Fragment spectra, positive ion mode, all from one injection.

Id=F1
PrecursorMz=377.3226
[69.0712,8.3]
[95.0874,8.3]
[149.1345,13.8]
[157.1021,100.0] "C12H13+"
[158.1063,9.2]
[159.1184,69.2]
[160.1232,8.7]
[209.1339,13.3] "C16H17+"
[211.1495,11.1] "C16H19+"
[213.1647,9.1] "C16H21+"
[225.1667,9.6]
[237.1663,15.7]
[249.1657,13.8] "C19H21+"
[251.1790,12.5] "C19H23+"
[252.1901,9.1]
[375.3055,14.3]
[375.3766,37.2]
[377.3221,93.8] "C28H41+ precursor"
Tentative composition C28H41+. Another ion of the same compound would help confirm this. Estimated probability 0.82. tR 8.9 min.

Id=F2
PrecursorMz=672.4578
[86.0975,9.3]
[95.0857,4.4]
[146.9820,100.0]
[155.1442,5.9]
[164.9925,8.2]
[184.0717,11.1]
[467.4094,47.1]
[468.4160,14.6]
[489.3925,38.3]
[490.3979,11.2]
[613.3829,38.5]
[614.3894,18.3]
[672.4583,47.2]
Mass differences fit C3H9N to 613.3829. Fragments with one fitting formula: 155.1442 C10H19O+, 86.0975 C5H12N+. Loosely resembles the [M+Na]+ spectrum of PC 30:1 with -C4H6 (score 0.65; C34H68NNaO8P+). tR 9.1 min.

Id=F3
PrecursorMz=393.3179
[157.1026,38.0] "C12H13+"
[195.1172,42.0] "C15H15+"
[197.1328,44.1] "C15H17+"
[209.1338,82.6] "C16H17+"
[211.1494,40.4] "C16H19+"
[213.1297,27.1]
[215.1441,29.1] "C15H19O+"
[221.1343,54.3] "C17H17+"
[223.1501,69.5]
[227.1448,85.4] "C16H19O+"
[235.1505,23.8]
[239.1451,44.8]
[241.1603,74.0] "C17H21O+"
[249.1654,68.9] "C19H21+"
[251.1810,34.7] "C19H23+"
[267.1756,100.0] "C19H23O+"
[305.2290,31.4]
[375.3076,49.9] "C28H39+"
Tentative composition C28H41O+. Estimated probability 0.80. tR 8.4 min.

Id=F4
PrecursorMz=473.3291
[69.0714,7.2]
[93.0710,9.1] "C7H9+"
[107.0865,11.7] "C8H11+"
[125.1344,7.3]
[135.1169,8.4] "C10H15+"
[147.1179,12.3] "C11H15+"
[149.1338,43.2] "C11H17+"
[163.1505,10.8]
[185.1348,6.4]
[189.0937,8.2]
[191.1052,16.3]
[199.1499,6.5]
[219.2108,22.0] "C16H27+"
[227.1426,6.1] "C16H19O+"
[231.1416,6.4]
[245.1539,16.4] "C16H21O2+"
[315.2342,100.0] "C21H31O2+"
[316.2367,20.4]
C29H45O5+; most likely C29H44O5 as [M+H]+. No structure assigned. Estimated probability 0.75. tR 8.7 min.

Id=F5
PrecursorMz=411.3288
[69.0707,19.2] "C5H9+"
[83.0867,15.2] "C6H11+"
[95.0859,17.2] "C7H11+"
[107.0863,31.9] "C8H11+"
[135.0814,18.9] "C9H11O+"
[135.1183,17.4]
[145.1030,21.7]
[147.1183,19.9] "C11H15+"
[149.1331,30.0] "C11H17+"
[159.1180,20.8] "C12H15+"
[161.0981,15.3]
[173.0979,53.3]
[189.1286,32.2] "C13H17O+"
[191.1084,52.6]
[253.1950,15.8] "C19H25+"
[269.1930,23.2]
[271.2073,27.8] "C19H27O+"
[411.3281,100.0] "C28H43O2+ precursor"
C28H43O2+; most likely C28H42O2 as [M+H]+. No structure assigned. Likely class: Steroids and steroid derivatives. This scan alone may not settle the call. Estimated probability 0.72. tR 8.8 min.
Structure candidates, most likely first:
- CC(C)C(C)C=CC(C)C1CCC2C3=C(CCC21C)C1(C)CCC(O)CC1=CC3=O as [M+H]+ 0.07
- Ergosterol peroxide, CC(C)C(C)C=CC(C)C1CCC2C1(C)CCC1C23C=CC2(CC(O)CCC12C)OO3 as [M+H-H2O]+ 0.04
- not listed 0.89

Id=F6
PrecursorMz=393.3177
[157.1028,47.0]
[183.1183,27.8] "C14H15+"
[195.1178,51.4] "C15H15+"
[197.1331,49.9] "C15H17+"
[209.1337,92.2] "C16H17+"
[211.1500,54.9]
[213.1288,30.6] "C15H17O+"
[215.1427,28.3] "C15H19O+"
[221.1341,59.2] "C17H17+"
[223.1494,77.9] "C17H19+"
[227.1447,100.0] "C16H19O+"
[239.1455,40.3]
[241.1603,70.8] "C17H21O+"
[249.1662,74.9]
[251.1799,40.6] "C19H23+"
[267.1760,99.2] "C19H23O+"
[305.2292,39.0]
[375.3068,45.7] "C28H39+"
Tentative composition C28H41O+. Estimated probability 0.80. tR 8.4 min.

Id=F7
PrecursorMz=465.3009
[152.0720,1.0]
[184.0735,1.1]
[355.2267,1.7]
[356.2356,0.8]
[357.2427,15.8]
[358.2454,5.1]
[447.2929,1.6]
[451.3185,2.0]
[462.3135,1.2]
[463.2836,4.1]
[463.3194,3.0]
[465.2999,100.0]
Tentative composition C28H42NaO4+. Estimated probability 0.68. tR 8.7 min.

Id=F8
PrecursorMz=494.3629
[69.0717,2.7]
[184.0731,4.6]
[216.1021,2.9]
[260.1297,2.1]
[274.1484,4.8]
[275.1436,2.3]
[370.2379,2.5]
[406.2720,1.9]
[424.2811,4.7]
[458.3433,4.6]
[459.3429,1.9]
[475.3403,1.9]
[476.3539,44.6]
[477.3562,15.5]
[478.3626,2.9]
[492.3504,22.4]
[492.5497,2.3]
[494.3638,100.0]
Mass differences fit H2O to 476.3539, 2 H2O to 458.3433. tR 9.2 min.

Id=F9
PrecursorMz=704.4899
[109.1020,9.4] "C8H13+"
[123.1173,6.7] "C9H15+"
[184.0748,10.1] "C5H15NO4P+"
[235.2068,8.2] "C16H27O+"
[237.2231,9.9] "C16H29O+"
[296.2636,7.2]
[309.2437,13.4] "C19H33O3+"
[311.2601,23.2] "C19H35O3+"
[449.3649,16.1] "C28H49O4+"
[450.3697,7.2]
[465.3615,17.4]
[545.4617,39.3]
[546.4653,18.6]
[547.4751,44.4] "C35H63O4+"
[548.4756,14.8]
[563.4717,100.0] "C35H63O5+"
[564.4717,41.3]
[565.4767,7.5]
Tentative composition C37H71NO9P+. Estimated probability 0.72. tR 8.9 min.

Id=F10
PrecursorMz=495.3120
[184.0736,2.6]
[355.2267,28.2]
[356.2311,6.0]
[373.2401,1.2] "C23H33O4+"
[495.3116,100.0] "C29H44NaO5+ precursor"
C29H44NaO5+; most likely C29H44O5 as [M+Na]+. No structure assigned. Likely class: Steroids and steroid derivatives. Estimated probability 0.79. tR 8.7 min.

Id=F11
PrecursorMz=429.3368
[95.0862,16.9] "C7H11+"
[107.0854,21.8] "C8H11+"
[121.1014,16.3] "C9H13+"
[133.1023,19.3] "C10H13+"
[145.1024,20.4] "C11H13+"
[147.1168,21.2] "C11H15+"
[149.1322,17.7] "C11H17+"
[161.0972,18.2] "C11H13O+"
[173.0965,23.9] "C12H13O+"
[175.1135,23.1]
[191.1074,22.8] "C12H15O2+"
[365.2863,19.4] "C26H37O+"
[367.2993,27.6] "C26H39O+"
[393.3161,30.0] "C28H41O+"
[409.3114,31.6]
[411.3261,40.6] "C28H43O2+"
[427.3211,100.0]
[429.3353,23.4] "C28H45O3+ precursor"
Composition C28H45O3+; not identified further. Estimated probability 1.00. tR 9.0 min.

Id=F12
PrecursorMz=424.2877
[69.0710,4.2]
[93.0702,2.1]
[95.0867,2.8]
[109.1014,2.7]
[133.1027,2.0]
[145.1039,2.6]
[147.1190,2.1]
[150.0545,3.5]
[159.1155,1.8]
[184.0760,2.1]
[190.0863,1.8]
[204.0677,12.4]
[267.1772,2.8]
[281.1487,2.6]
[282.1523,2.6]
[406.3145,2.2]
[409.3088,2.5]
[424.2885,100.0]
Fragments with one fitting formula: 109.1014 C8H13+, 95.0867 C7H11+, 93.0702 C7H9+. tR 8.5 min.

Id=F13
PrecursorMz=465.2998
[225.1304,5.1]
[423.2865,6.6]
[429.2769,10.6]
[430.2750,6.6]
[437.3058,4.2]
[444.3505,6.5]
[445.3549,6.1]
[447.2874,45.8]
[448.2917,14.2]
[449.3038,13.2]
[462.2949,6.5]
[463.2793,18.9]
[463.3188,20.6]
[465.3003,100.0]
Mass differences fit H2O to 447.2874, 2 H2O to 429.2769. tR 8.5 min.

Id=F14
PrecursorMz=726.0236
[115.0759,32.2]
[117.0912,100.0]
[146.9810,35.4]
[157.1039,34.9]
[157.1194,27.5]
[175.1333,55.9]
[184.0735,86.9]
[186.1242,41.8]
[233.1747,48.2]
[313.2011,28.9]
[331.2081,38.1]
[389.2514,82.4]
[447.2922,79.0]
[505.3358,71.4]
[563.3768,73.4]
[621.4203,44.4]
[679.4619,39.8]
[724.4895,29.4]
Fragments with one fitting formula: 115.0759 C6H11O2+. tR 9.3 min.

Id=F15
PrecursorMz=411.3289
[69.0710,12.1] "C5H9+"
[95.0860,12.5] "C7H11+"
[107.0864,16.7] "C8H11+"
[109.1018,12.0] "C8H13+"
[121.1024,10.1] "C9H13+"
[133.1028,10.1]
[135.0814,12.3] "C9H11O+"
[135.1185,11.8]
[145.1025,12.2] "C11H13+"
[149.1336,19.1] "C11H17+"
[163.1504,14.2]
[173.0977,36.6]
[175.1129,18.2] "C12H15O+"
[191.1079,46.7] "C12H15O2+"
[269.1926,16.7]
[285.1862,10.3] "C19H25O2+"
[395.3329,20.2]
[411.3285,100.0] "C28H43O2+ precursor"
C28H43O2+; most likely C28H42O2 as [M+H]+. No structure assigned. Likely class: Steroids and steroid derivatives. Estimated probability 0.77. tR 8.8 min.
Structure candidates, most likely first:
- CC(C)C(C)C=CC(C)C1CCC2C3=C(CCC21C)C1(C)CCC(O)CC1=CC3=O as [M+H]+ 0.08
- Ergosterol peroxide, CC(C)C(C)C=CC(C)C1CCC2C1(C)CCC1C23C=CC2(CC(O)CCC12C)OO3 as [M+H-H2O]+ 0.05
- not listed 0.87

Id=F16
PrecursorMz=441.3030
[93.0708,8.7] "C7H9+"
[95.0869,7.8]
[107.0863,21.5] "C8H11+"
[109.0655,24.0] "C7H9O+"
[121.1022,15.2] "C9H13+"
[135.1180,14.3] "C10H15+"
[145.1017,10.6] "C11H13+"
[147.1181,19.3] "C11H15+"
[149.1336,95.4] "C11H17+"
[150.1375,10.7]
[163.1488,13.4] "C12H19+"
[191.1074,27.4] "C12H15O2+"
[199.1494,8.8] "C15H19+"
[219.2119,23.2] "C16H27+"
[231.1410,7.8]
[245.1548,19.3] "C16H21O2+"
[315.2344,100.0] "C21H31O2+"
[316.2377,21.8]
[M+H]+ of C28H40O4; a weak lead is Jiangxienone, CC(C)C(C)C=CC(C)C1CCC2C(=CC(=O)OC3(C)CCC=CC3=O)C(=O)CCC21C or something close to it. Likely class: Prenol lipids. Estimated probability 0.51. tR 8.6 min.
Structure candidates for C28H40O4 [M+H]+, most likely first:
- Jiangxienone, CC(C)C(C)C=CC(C)C1CCC2C(=CC(=O)OC3(C)CCC=CC3=O)C(=O)CCC21C 0.33
- not listed 0.67

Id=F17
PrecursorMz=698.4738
[86.0967,9.3] "C5H12N+"
[146.9821,100.0] "C2H5NaO4P+"
[164.9926,6.1] "C2H7NaO5P+"
[183.1745,4.9] "C12H23O+"
[385.1751,4.5] "C17H31NaO6P+"
[493.4256,45.7]
[494.4297,15.9]
[515.4073,56.2] "C31H56NaO4+"
[516.4108,18.6]
[639.4001,55.0] "C33H61NaO8P+"
[640.4036,21.5]
[698.4739,74.3] "C36H70NNaO8P+ precursor"
C36H70NNaO8P+; most likely C36H70NO8P as [M+Na]+. No structure assigned. Likely class: Glycerophospholipids. Estimated probability 0.77. tR 9.2 min.

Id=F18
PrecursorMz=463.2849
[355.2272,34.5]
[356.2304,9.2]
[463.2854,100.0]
C28H40NaO4+; most likely C28H40O4 as [M+Na]+. No structure assigned. This scan alone may not settle the call. Estimated probability 0.70. tR 8.6 min.
Structure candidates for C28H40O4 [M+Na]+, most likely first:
- Jiangxienone, CC(C)C(C)C=CC(C)C1CCC2C(=CC(=O)OC3(C)CCC=CC3=O)C(=O)CCC21C 0.30
- not listed 0.70

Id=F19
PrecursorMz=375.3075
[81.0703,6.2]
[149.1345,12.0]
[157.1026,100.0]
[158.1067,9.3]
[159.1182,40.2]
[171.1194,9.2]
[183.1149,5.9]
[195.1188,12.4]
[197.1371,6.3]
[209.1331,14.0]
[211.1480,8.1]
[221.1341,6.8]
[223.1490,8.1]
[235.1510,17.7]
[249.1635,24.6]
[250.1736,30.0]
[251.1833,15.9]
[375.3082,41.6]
Fragments with one fitting formula: 159.1182 C12H15+, 81.0703 C6H9+. tR 8.8 min.

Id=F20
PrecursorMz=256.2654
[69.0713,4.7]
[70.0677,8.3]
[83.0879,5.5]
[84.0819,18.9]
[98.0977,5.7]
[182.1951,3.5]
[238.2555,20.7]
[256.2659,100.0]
Mass differences fit H2O to 238.2555. Fragments with one fitting formula: 84.0819 C5H10N+. Possible markers: 84.0819 (lysine or pipecolate immonium). tR 8.8 min.

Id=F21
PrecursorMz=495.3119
[184.0746,1.1]
[355.2274,24.5] "C23H31O3+"
[356.2312,7.6]
[493.3329,1.2]
[495.3111,100.0] "C29H44NaO5+ precursor"
C29H44NaO5+; most likely C29H44O5 as [M+Na]+. No structure assigned. Likely class: Steroids and steroid derivatives. Estimated probability 0.80. tR 8.7 min.

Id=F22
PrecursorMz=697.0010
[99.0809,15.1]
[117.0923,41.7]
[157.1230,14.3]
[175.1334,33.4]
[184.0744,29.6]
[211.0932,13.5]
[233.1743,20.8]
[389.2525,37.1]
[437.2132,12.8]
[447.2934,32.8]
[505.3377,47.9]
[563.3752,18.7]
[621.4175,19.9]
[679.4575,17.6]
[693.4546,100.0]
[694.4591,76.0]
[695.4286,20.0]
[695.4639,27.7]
Fragments with one fitting formula: 157.1230 C9H17O2+, 99.0809 C6H11O+. tR 9.1 min.

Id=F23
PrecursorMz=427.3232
[133.0663,13.8]
[135.0808,11.5] "C9H11O+"
[147.0809,27.7] "C10H11O+"
[149.0973,13.0] "C10H13O+"
[151.0761,12.7] "C9H11O2+"
[161.0979,12.5]
[165.0926,61.7]
[189.0928,13.6]
[231.1400,11.3]
[243.1741,13.7] "C17H23O+"
[271.1709,12.3] "C18H23O2+"
[395.2961,31.6] "C27H39O2+"
[407.2948,10.5]
[409.3109,11.5] "C28H41O2+"
[413.3073,100.0] "C27H41O3+"
[414.3134,15.9]
[424.2879,16.6]
[425.2912,18.1]
Composition C28H43O3+; not identified further. This scan alone may not settle the call. Estimated probability 0.98. tR 8.4 min.

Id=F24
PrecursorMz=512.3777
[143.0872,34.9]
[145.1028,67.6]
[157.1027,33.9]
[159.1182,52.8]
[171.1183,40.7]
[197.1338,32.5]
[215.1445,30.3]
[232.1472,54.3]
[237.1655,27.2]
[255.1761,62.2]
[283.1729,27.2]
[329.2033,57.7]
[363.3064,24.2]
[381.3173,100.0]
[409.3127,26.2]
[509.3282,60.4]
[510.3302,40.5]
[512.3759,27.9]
No annotation. tR 8.9 min.

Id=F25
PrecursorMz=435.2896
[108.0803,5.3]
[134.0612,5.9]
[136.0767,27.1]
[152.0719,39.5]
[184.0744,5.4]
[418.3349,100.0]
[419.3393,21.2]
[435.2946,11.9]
Tentative composition C27H40NaO3+. Another ion of the same compound would help confirm this. Much of the strong signal is not assigned to this ion. tR 8.4 min.

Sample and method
Source given for the study: food metagenome
MS platform: maXis
Preparation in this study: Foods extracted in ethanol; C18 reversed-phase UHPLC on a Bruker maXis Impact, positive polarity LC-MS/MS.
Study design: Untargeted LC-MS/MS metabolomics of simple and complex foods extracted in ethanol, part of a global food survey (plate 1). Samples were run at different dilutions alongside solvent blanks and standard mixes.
Material: food
Extract: ethanol
Method: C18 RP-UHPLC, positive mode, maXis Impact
Dose: 1x dilution
Title: FOOD Project - Plate 1
MassIVE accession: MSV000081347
